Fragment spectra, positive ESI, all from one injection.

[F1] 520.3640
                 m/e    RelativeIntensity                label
            109.1021                  208             C8H13+
            161.1328                  147
            191.1787                  153
            259.2435                  263            C19H31+
            277.2513                  241           C19H33O+
            439.3123                  153
            467.3181                  304 C30H43O4+ (2 H2O + NH3 lost)
            467.3506                  329
            484.3054                  143
            485.3228                  999 C30H45O5+ (H2O + NH3 lost)
            485.3663                  557
            502.3725                  206
            503.3352                  954 C30H47O6+ (NH3 lost)
            520.3631                  744 C30H50NO6+ precursor
Call: Tentative composition C30H50NO6+. Eluted at 9.3 min.
Structure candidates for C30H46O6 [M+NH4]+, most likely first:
- ilexgeninA, CC1CCC2(C(=O)O)CCC3(C)C(=CCC4C5(C)CCC(O)C(C)(C(=O)O)C5CCC43C)C2C1(C)O 0.13
- something else 0.87

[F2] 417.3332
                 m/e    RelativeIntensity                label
            111.0810                  242            C7H11O+
            121.1002                  157
            133.1012                  138            C10H13+
            147.1158                  143            C11H15+
            159.1156                  117            C12H15+
            161.1304                  150
            165.1278                  196           C11H17O+
            381.3130                  115 C27H41O+ (2 H2O lost)
            383.2931                  154 C26H39O2+ (CH6O lost)
            383.3260                  163
            399.3191                  189
            400.3045                  113
            401.3008                  262 C26H41O3+ (CH4 lost)
            417.3351                  999 C27H45O3+ precursor
Call: Tentative composition C27H45O3+. Eluted at 9.3 min.
Structure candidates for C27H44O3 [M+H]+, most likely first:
- Calcitriol, C=C1C(=CC=C2CCCC3(C)C2CCC3C(C)CCCC(C)(C)O)CC(O)CC1O 0.19
- Secalciferol, C=C1CCC(O)CC1=CC=C1CCCC2(C)C1CCC2C(C)CCC(O)C(C)(C)O 0.10
- Tacalcitol, C=C1C(=CC=C2CCCC3(C)C2CCC3C(C)CCC(O)C(C)C)CC(O)CC1O 0.05
- something else 0.66

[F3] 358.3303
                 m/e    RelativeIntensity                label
            111.1147                  360             C8H15+
            151.1146                  248
            155.1055                  311           C9H15O2+
            161.1315                  229
            165.1261                  242 C11H17O+ (C10H27NO2 lost)
            179.1435                  535 C12H19O+ (C9H25NO2 lost)
            183.1381                  486 C11H19O2+ (C10H25NO lost)
            193.1562                  280 C13H21O+ (C8H23NO2 lost)
            197.1537                  551
            241.2168                  314 C15H29O2+ (C6H15NO lost)
            253.2152                  228
            287.2726                  296 C21H35+ (H9NO3 lost)
            305.2839                  468 C21H37O+ (2 H2O + NH3 lost)
            323.2910                  999 C21H39O2+ (H2O + NH3 lost)
Call: Tentative composition C21H44NO3+. Eluted at 9.4 min.

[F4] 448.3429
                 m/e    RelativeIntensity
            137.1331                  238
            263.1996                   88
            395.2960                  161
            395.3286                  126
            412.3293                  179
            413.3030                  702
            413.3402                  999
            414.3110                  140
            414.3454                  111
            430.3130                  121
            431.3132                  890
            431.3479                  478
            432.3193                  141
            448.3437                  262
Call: Tentative composition C27H46NO4+. Eluted at 9.4 min.

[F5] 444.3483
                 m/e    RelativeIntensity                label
            155.0688                  123           C8H11O3+
            187.1482                   61            C14H19+
            203.1418                  494           C14H19O+
            205.1576                  107           C14H21O+
            207.1733                   84           C14H23O+
            219.1736                   66           C15H23O+
            223.1671                   57          C14H23O2+
            409.3084                  999 C28H41O2+ (H2O + NH3 lost)
            410.3117                  196
            425.3412                  109
            426.3464                   75
            427.3196                  896 C28H43O3+ (NH3 lost)
            428.3223                  204
            444.3540                  171
Call: Tentative composition C28H46NO3+. Eluted at 9.4 min.

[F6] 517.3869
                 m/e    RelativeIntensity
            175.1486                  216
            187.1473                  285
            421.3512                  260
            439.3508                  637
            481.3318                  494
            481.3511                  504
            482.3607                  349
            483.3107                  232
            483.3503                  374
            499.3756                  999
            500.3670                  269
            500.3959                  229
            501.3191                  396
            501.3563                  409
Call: Tentative composition C32H53O5+. Eluted at 9.5 min.

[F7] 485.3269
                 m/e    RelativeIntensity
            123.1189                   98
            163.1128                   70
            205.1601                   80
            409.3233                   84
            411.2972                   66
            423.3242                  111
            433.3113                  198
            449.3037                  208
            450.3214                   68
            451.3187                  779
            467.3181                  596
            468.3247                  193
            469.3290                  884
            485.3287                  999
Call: Ion formula C30H45O5+; adduct and structure open. Eluted at 9.5 min.

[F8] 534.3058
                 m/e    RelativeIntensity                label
            241.1588                   93           C17H21O+
            251.1777                  129            C19H23+
            255.1382                  118          C17H19O2+
            255.1733                   93           C18H23O+
            261.1656                   93            C20H21+
            269.1902                  373           C19H25O+
            279.1734                  552           C20H23O+
            297.1848                  999          C20H25O2+
            298.1882                  111
            315.1952                  444          C20H27O3+
            357.2066                  243 C22H29O4+ (C7H15NO4 lost)
            417.2273                   95 C24H33O6+ (C5H11NO2 lost)
            455.3542                   98
            499.3741                  105
Call: Tentative composition C29H44NO8+. Likely class: Prenol lipids. Eluted at 9.6 min.

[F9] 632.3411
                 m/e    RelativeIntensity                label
             83.0493                  999             C5H7O+
            161.0967                  234           C11H13O+
            187.1113                  140           C13H15O+
            229.1572                  174           C16H21O+
            267.1744                  382           C19H23O+
            277.1568                  211           C20H21O+
            285.1829                  177          C19H25O2+
            295.1700                  494          C20H23O2+
            313.1798                  444          C20H25O3+
            355.1897                  210          C22H27O4+
            515.2628                  887 C29H39O8+ (C5H11NO2 lost)
            516.2719                  185 C32H38NO5+ (C2H12O5 lost)
            555.2939                  697 C32H43O8+ (C2H7NO2 lost)
            556.3019                  122
Call: Tentatively CC=C(C)C(=O)OC1C(C)C(=O)C23CC(C)C(OC(C)=O)C2(C=C(C)C(OC(C)=O)C(OC(=O)C(C)=CC)C2C1C2(C)C)O3 or a related isomer (C34H46O10, [M+NH4]+). Likely class: Prenol lipids. Eluted at 9.6 min.

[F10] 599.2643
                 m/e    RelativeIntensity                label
            105.0335                  999             C7H5O+
            145.1020                   57            C11H13+
            147.0777                   74
            161.0958                   95           C11H13O+
            169.1022                   65            C13H13+
            209.1307                   89            C16H17+
            211.1445                   60
            239.1421                   59           C17H19O+
            255.2310                   58
            267.1725                  197           C19H23O+
            277.1571                   70           C20H21O+
            295.1678                  253          C20H23O2+
            313.1812                  142          C20H25O3+
            355.1897                   73          C22H27O4+
Call: Tentative composition C36H39O8+. Eluted at 9.7 min.

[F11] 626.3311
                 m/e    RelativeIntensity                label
            161.0947                   86
            163.0758                  999          C10H11O2+
            223.1479                   59
            265.1572                  241
            275.1402                   85
            283.1692                  114
            293.1521                  363
            311.1629                  509
            312.1729                   89
            325.1428                  272
            329.1728                  153
            343.1525                  169
            491.2444                   88
            591.2975                  153
Call: Tentative composition C33H49NNaO9+. Another ion of the same compound would help confirm this. Eluted at 9.8 min.

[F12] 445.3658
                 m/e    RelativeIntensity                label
            177.1629                  260            C13H21+
            185.1310                  206            C14H17+
            191.1796                  268
            203.1423                  373           C14H19O+
            203.1791                  181
            221.1548                  176          C14H21O2+
            409.3077                  185
            409.3446                  483 C29H45O+ (2 H2O lost)
            410.3483                  175
            411.3253                  750 C28H43O2+ (CH6O lost)
            427.3209                  550
            427.3542                  803 C29H47O2+ (H2O lost)
            429.3334                  941 C28H45O3+ (CH4 lost)
            445.3628                  999 C29H49O3+ precursor
Call: C29H49O3+; most likely C29H48O3 as [M+H]+. No structure assigned. Eluted at 10.0 min.

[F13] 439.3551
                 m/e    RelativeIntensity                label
            109.1015                   69             C8H13+
            149.0234                   73
            173.1336                   79            C13H17+
            175.1484                   66            C13H19+
            189.1620                   79
            191.1808                   59
            201.1637                   91            C15H21+
            297.2542                   62 C22H33+ (C8H14O2 lost)
            379.3001                  155 C27H39O+ (C3H8O lost)
            403.3345                  104 C30H43+ (2 H2O lost)
            404.3264                   65
            421.3460                  354 C30H45O+ (H2O lost)
            422.3429                   96
            439.3546                  999 C30H47O2+ precursor
Call: Tentative composition C30H47O2+. Eluted at 10.1 min.

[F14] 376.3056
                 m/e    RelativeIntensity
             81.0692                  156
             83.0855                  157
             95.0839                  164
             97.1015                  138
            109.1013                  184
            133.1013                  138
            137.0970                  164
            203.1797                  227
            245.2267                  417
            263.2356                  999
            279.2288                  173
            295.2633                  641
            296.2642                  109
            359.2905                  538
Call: Low-mass fragments fit 97.1015 C7H13+, 83.0855 C6H11+. No confident formula. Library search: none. Eluted at 10.2 min.

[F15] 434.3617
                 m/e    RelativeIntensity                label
            137.0987                   24
            343.2985                  999 C24H39O+ (C3H9NO2 lost)
            344.3025                  180
            381.3157                   47 C27H41O+ (2 H2O + NH3 lost)
            398.3093                   36
            399.3242                  162 C27H43O2+ (H2O + NH3 lost)
            400.3215                   39
            416.3329                   35
            417.3293                   93
            418.3385                   20
            434.3594                  148 C27H48NO3+ precursor
Call: C27H48NO3+; most likely C27H44O3 as [M+NH4]+. No structure assigned. Eluted at 10.2 min.

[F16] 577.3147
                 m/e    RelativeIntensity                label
            107.0485                  999             C7H7O+
            149.0958                  547           C10H13O+
            195.1157                  160            C15H15+
            201.0890                  171          C13H13O2+
            227.1044                  209          C15H15O2+
            237.1621                  128            C18H21+
            247.1467                  137            C19H19+
            265.1577                  353           C19H21O+
            275.1342                  207
            283.1662                  190          C19H23O2+
            293.1523                  842          C20H21O2+
            311.1642                  693          C20H23O3+
            477.2628                  125 C30H37O5+ (C5H8O2 lost)
            577.3137                  470 C35H45O7+ precursor
Call: Tentatively CC=C(C)C(=O)OCC1(C)C2CC(C)C34C=C(C)C(OC(=O)C=CC=CC=CCCC)C3(O)C(O)C(CO)=CC(C4=O)C21 or a related isomer (C35H46O8, [M+H-H2O]+). Likely class: Prenol lipids. Eluted at 10.2 min.

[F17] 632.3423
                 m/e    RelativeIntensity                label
             83.0495                  966             C5H7O+
            161.0949                  186           C11H13O+
            201.1272                  119           C14H17O+
            229.1561                  121           C16H21O+
            267.1729                  479           C19H23O+
            277.1575                  154           C20H21O+
            285.1854                  164          C19H25O2+
            295.1686                  421          C20H23O2+
            313.1769                  435          C20H25O3+
            355.1860                  127          C22H27O4+
            515.2631                  999 C29H39O8+ (C5H11NO2 lost)
            516.2648                  131
            555.2942                  711 C32H43O8+ (C2H7NO2 lost)
            556.2927                  155 C31H42NO8+ (C3H8O2 lost)
Call: Tentatively CC=C(C)C(=O)OC1C(C)C(=O)C23CC(C)C(OC(C)=O)C2(C=C(C)C(OC(C)=O)C(OC(=O)C(C)=CC)C2C1C2(C)C)O3 or a related isomer (C34H46O10, [M+NH4]+). Likely class: Prenol lipids. Eluted at 10.2 min.

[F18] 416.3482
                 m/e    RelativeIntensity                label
             88.0759                  136
            109.1007                   65             C8H13+
            135.1167                   54
            177.1633                  285            C13H21+
            189.1622                  109
            191.1794                   46
            203.1438                   54           C14H19O+
            203.1781                  113
            271.2045                   55 C19H27O+ (C8H19NO lost)
            381.3131                  704 C27H41O+ (H2O + NH3 lost)
            382.3169                  116
            398.3110                   54
            399.3232                  999 C27H43O2+ (NH3 lost)
            400.3276                  191
Call: C27H46NO2+; most likely C27H42O2 as [M+NH4]+. No structure assigned. Eluted at 10.3 min.

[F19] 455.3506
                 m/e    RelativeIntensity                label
            121.1010                   52
            161.1336                   38
            191.1420                   39           C13H19O+
            201.1611                   39            C15H21+
            203.1772                   41
            231.1730                   54           C16H23O+
            249.1847                   82          C16H25O2+
            383.2975                   38 C26H39O2+ (C4H8O lost)
            409.3485                   38 C29H45O+ (CH2O2 lost)
            419.3286                   95 C30H43O+ (2 H2O lost)
            437.3378                  391 C30H45O2+ (H2O lost)
            438.3406                   98
            439.3233                   55 C29H43O3+ (CH4 lost)
            455.3498                  999 C30H47O3+ precursor
Call: C30H47O3+; most likely C30H46O3 as [M+H]+. No structure assigned. Eluted at 10.3 min.

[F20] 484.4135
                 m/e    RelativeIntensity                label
            133.1005                   38            C10H13+
            135.1160                   41
            161.1325                   49
            177.1651                   33            C13H21+
            191.1781                   79
            203.1802                   39
            217.1926                  111            C16H25+
            407.3661                  103 C30H47+ (C2H7NO2 lost)
            425.3776                  336 C30H49O+ (C2H5NO lost)
            426.3796                   75
            449.3030                   48
            467.3136                  161
            468.3234                   39
            484.4136                  999 C32H54NO2+ precursor
Call: Tentative composition C32H54NO2+. Another ion of the same compound would help confirm this. Eluted at 10.4 min.

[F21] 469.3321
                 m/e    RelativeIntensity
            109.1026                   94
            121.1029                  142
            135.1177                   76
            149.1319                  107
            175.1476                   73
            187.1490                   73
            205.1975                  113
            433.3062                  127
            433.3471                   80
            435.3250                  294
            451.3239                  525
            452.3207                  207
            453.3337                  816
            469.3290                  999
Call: Ion formula C30H45O4+; adduct and structure open. Eluted at 10.4 min.

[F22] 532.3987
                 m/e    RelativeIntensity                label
            109.0994                  112             C8H13+
            135.1182                  105
            147.1178                   98            C11H15+
            189.1612                  139
            217.1913                  164
            419.3308                  114 C30H43O+ (C2H11NO4 lost)
            421.3475                  217 C30H45O+ (C2H9NO4 lost)
            437.3414                  240 C30H45O2+ (C2H9NO3 lost)
            455.3491                  379 C30H47O3+ (C2H7NO2 lost)
            479.3543                  358 C32H47O3+ (2 H2O + NH3 lost)
            497.3620                  999 C32H49O4+ (H2O + NH3 lost)
            498.3619                  105 C31H48NO4+ (CH6O lost)
            515.3672                  563 C32H51O5+ (NH3 lost)
            532.4044                  217 C32H54NO5+ precursor
Call: Tentative composition C32H54NO5+. Eluted at 10.5 min.

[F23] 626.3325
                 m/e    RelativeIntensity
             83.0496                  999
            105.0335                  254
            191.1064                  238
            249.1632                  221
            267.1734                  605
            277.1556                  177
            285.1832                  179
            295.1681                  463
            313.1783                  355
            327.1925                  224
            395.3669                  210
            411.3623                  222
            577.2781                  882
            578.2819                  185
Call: Tentative formulas, best first: C35H48NO9+, score 0.12. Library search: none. Eluted at 10.5 min.

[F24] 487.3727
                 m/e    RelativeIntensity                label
             83.0491                  275             C5H7O+
            121.1007                  110
            137.1329                  149            C10H17+
            147.1176                  113            C11H15+
            151.1501                  106
            205.1595                   99           C14H21O+
            425.3425                  130 C29H45O2+ (C2H6O2 lost)
            435.3218                  236 C30H43O2+ (CH8O2 lost)
            451.3190                  273
            452.3299                  146
            453.3343                  999 C30H45O3+ (CH6O lost)
            469.3307                  710
            470.3328                  380
            471.3460                  953 C30H47O4+ (CH4 lost)
Call: Ion formula C31H51O4+; adduct and structure open. This scan alone may not settle the call. Eluted at 10.6 min.

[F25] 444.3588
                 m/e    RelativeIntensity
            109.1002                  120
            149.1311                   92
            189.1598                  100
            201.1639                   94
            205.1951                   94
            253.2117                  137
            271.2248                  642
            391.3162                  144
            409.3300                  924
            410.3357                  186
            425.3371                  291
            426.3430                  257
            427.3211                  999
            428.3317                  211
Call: No confident formula. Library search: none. Eluted at 10.6 min.

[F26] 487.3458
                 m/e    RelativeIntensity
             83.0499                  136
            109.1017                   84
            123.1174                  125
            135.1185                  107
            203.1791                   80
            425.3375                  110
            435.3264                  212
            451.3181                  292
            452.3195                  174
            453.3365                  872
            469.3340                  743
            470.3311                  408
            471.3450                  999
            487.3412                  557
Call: Ion formula C30H47O5+; adduct and structure open. Eluted at 10.6 min.

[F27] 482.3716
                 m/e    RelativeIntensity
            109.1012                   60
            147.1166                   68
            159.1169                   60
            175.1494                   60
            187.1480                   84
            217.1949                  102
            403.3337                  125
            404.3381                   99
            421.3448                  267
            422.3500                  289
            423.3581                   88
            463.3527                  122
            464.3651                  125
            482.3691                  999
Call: Tentative composition C32H49O3+. What was isolated is the M+1 isotope of that ion. Eluted at 10.7 min.

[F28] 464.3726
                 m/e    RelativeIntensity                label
            109.1019                   23             C8H13+
            149.1321                   33
            163.1474                   33
            177.1636                   45            C13H21+
            401.3444                   27 C27H45O2+ (CH5NO2 lost)
            403.3307                   21
            405.3492                   31
            411.3254                   50 C28H43O2+ (2 H2O + NH3 lost)
            428.3642                   38
            429.3353                  191 C28H45O3+ (H2O + NH3 lost)
            430.3405                   30
            446.3692                   82
            447.3758                   49
            464.3732                  999 C28H50NO4+ precursor
Call: Tentative composition C28H50NO4+. Another ion of the same compound would help confirm this. Eluted at 10.7 min.

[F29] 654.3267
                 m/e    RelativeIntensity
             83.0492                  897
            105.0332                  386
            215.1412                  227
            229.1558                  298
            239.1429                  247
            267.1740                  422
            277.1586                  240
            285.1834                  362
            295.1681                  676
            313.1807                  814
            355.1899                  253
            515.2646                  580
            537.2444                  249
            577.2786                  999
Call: Tentative formulas, best first: C36H48NO10+, score 0.14. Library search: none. Eluted at 10.8 min.

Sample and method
Source given for the study: eudicotyledons
Instrument: Maxis II q-TOF
Preparation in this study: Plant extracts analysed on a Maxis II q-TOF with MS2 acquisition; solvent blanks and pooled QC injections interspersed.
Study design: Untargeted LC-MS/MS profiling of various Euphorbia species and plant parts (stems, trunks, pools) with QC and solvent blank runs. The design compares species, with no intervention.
Dataset: Various plant parts
